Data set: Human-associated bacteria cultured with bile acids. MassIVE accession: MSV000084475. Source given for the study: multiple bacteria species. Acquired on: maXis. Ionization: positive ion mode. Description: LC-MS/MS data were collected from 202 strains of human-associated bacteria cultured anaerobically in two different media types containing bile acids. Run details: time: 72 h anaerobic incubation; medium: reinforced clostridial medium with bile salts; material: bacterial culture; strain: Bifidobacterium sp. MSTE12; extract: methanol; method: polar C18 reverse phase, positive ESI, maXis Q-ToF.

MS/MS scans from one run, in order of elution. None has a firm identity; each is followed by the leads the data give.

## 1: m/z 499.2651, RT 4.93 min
#1 107.084=5.4
#2 117.070=5.0 (C9H9+)
#3 140.067=5.6
#4 147.118=3.5
#5 155.082=5.4
#6 197.123=3.4
#7 224.119=4.1
#8 273.183=3.8
#9 317.103=3.8
#10 356.271=3.9
#11 393.204=3.2
#12 409.184=4.2
#13 435.247=10.5
#14 445.201=3.4
#15 447.245=4.6
#16 453.259=100.0 (C26H38NaO5+)
#17 454.263=40.8
#18 457.752=4.5
#19 460.246=3.6
#20 465.263=4.3
#21 471.271=12.5 (C26H40NaO6+)
#22 472.286=3.5
Call: Best ion formula, uncertain: C27H40NaO7+. A better scan would help confirm this. (p = 0.78)

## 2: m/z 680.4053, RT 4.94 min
#1 213.147=8.7
#2 275.137=7.9
#3 355.265=100.0 (C24H35O2+)
#4 356.266=35.7
#5 373.280=18.8
#6 374.263=9.7
#7 410.258=7.9
#8 431.279=18.1 (C26H39O5+)
#9 432.276=10.1 (C25H38NO5+)
#10 437.273=14.2 (C21H41O9+)
#11 447.268=9.2
#12 456.226=9.4
#13 466.256=13.0 (C25H38O8+•)
#14 483.270=9.6
#15 525.317=10.4
#16 540.572=8.5
#17 572.572=8.7
#18 632.429=11.1
#19 632.927=20.5
#20 642.382=9.4 (C33H56NO11+)
#21 642.862=8.0
#22 659.083=10.1
Call: Best ion formula, uncertain: C36H58NO11+. A better scan would help confirm this. (p = 0.70)

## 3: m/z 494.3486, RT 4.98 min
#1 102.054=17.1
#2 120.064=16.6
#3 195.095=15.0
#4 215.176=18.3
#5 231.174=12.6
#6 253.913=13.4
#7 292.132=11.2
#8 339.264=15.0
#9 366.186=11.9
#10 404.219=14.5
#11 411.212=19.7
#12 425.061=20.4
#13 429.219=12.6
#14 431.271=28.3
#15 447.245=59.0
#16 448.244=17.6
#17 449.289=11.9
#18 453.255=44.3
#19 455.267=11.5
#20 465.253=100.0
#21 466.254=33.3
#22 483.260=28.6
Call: Composition C28H48NO6+; not identified further. A better scan would help confirm this. Much of the strong signal is not assigned to this ion.

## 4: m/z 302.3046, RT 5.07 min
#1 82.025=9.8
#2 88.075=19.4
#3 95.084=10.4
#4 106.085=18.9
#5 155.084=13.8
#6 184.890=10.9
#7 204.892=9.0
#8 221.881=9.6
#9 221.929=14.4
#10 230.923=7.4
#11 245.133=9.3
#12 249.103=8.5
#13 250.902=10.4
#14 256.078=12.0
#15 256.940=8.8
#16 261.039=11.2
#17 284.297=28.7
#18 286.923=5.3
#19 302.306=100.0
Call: Composition C18H40NO2+; not identified further. A better scan would help confirm this.

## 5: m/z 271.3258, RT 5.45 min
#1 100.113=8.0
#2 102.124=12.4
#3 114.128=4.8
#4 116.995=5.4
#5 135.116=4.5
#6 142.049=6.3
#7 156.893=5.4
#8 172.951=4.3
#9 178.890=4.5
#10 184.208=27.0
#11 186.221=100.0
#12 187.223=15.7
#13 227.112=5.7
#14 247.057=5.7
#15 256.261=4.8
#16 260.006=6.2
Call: Unknown.

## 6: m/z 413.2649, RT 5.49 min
#1 80.950=13.7
#2 85.033=14.4
#3 91.052=14.0
#4 119.085=100.0 (C9H11+)
#5 135.079=12.0
#6 160.005=10.2
#7 240.913=10.4
#8 286.070=4.7
#9 286.149=6.3
#10 298.879=7.6
#11 371.232=5.5
#12 381.165=8.0
#13 397.181=7.8
#14 413.265=63.6 (C24H38NaO4+ (precursor))
Call: Tentatively 7alpha-hydroxy-3-oxo-5beta-cholan-24-oate, CC(CCC(=O)O)C1CCC2C3C(O)CC4CC(=O)CCC4(C)C3CCC12C or a related isomer (C24H38O4, [M+Na]+). A better scan would help confirm this. (p = 0.53).
Chance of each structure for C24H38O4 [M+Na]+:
7alpha-hydroxy-3-oxo-5beta-cholan-24-oate, CC(CCC(=O)O)C1CCC2C3C(O)CC4CC(=O)CCC4(C)C3CCC12C, p=0.19
CC(CCC(=O)O)C1CCC2C3CC(=O)C4CC(O)CCC4(C)C3CCC12C, p=0.12
Apocholic acid, CC(CCC(=O)O)C1CCC2=C3CCC4CC(O)CCC4(C)C3CC(O)C21C, p=0.10
3beta-Hydroxy-11-oxo-5beta-cholan-24-oic Acid, CC(CCC(=O)O)C1CCC2C3CCC4CC(O)CCC4(C)C3C(=O)CC12C, p=0.05
other, p=0.54

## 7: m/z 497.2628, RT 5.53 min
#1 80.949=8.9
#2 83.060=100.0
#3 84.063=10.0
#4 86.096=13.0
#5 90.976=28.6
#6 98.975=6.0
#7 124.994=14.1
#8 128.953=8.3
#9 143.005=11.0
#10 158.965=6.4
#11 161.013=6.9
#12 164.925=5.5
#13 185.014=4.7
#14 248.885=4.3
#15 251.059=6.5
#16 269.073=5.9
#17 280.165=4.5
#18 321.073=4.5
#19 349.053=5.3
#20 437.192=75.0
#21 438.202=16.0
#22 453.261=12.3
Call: Fragments with one fitting formula: 86.096 C5H12N+, 83.060 C4H7N2+.

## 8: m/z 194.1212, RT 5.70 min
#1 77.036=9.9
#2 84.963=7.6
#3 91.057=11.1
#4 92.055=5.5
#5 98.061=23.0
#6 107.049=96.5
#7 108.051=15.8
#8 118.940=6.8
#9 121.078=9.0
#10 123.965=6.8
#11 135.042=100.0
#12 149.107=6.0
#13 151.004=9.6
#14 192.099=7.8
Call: Not annotated.

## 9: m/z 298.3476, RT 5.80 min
#1 80.949=7.3
#2 84.960=4.9
#3 98.984=6.3
#4 99.044=6.2
#5 109.101=5.2
#6 118.039=6.0
#7 163.108=5.4
#8 186.222=100.0 (C12H28N+)
#9 187.212=7.4
#10 214.258=9.6
#11 221.938=4.9
#12 240.916=4.9
#13 282.276=5.1
#14 295.193=5.2
#15 298.345=61.1 (C20H44N+ (precursor))
Call: Best ion formula, uncertain: C20H44N+. (p = 0.79)

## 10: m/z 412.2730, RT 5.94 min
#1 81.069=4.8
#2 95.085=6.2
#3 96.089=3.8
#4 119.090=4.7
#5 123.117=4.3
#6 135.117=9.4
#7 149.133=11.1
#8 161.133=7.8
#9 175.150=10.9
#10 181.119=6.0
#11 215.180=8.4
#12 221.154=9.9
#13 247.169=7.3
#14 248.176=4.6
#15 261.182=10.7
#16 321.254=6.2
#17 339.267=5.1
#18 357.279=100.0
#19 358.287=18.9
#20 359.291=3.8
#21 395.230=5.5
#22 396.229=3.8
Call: Fragments with one fitting formula: 161.133 C12H17+, 149.133 C11H17+, 135.117 C10H15+, 95.085 C7H11+.

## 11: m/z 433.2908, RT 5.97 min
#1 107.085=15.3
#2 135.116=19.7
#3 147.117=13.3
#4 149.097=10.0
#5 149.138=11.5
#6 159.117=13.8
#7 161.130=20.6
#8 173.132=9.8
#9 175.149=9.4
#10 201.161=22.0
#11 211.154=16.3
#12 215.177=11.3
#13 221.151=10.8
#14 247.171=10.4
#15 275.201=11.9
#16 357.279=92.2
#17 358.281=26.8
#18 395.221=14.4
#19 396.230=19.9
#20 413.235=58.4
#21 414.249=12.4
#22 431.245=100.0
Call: Best ion formula, uncertain: C24H42NaO5+. Another ion of the same compound would help confirm this.

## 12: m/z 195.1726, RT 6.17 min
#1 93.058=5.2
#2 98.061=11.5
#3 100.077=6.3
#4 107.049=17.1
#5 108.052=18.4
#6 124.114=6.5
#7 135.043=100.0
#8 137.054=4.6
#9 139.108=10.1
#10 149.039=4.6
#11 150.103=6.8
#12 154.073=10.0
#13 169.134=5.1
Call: No confident match or formula.

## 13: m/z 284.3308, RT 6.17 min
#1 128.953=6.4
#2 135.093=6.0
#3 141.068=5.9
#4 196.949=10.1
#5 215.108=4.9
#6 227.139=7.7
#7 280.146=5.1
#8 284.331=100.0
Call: Best ion formula, uncertain: C19H42N+.

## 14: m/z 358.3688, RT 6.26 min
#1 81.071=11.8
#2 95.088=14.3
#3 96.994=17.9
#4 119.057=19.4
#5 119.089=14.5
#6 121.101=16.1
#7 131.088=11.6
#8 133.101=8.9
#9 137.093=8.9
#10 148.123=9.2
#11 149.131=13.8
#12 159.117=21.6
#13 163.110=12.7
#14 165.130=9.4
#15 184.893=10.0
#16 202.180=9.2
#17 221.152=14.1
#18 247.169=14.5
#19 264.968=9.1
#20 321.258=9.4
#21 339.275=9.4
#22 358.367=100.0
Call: Best ion formula, uncertain: C22H48NO2+.

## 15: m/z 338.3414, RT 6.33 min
#1 79.052=16.5
#2 81.068=31.3
#3 83.086=100.0 (C6H11+)
#4 85.100=20.4 (C6H13+)
#5 93.071=19.3 (C7H9+)
#6 95.085=34.7 (C7H11+)
#7 96.084=15.8
#8 97.065=20.9 (C6H9O+)
#9 97.102=46.8 (C7H13+)
#10 100.075=23.0 (C5H10NO+)
#11 102.090=13.5 (C5H12NO+)
#12 107.083=14.2
#13 109.102=13.9
#14 114.091=27.7 (C6H12NO+)
#15 121.101=14.0 (C9H13+)
#16 125.097=14.0 (C8H13O+)
#17 128.106=14.4
#18 149.130=25.4
#19 153.128=29.9 (C10H17O+)
#20 163.152=14.2
#21 233.225=18.3
#22 268.264=13.9 (C17H34NO+)
Call: Ion C22H44NO+, likely [M+H]+ of C22H43NO; structure open. (p = 0.92)
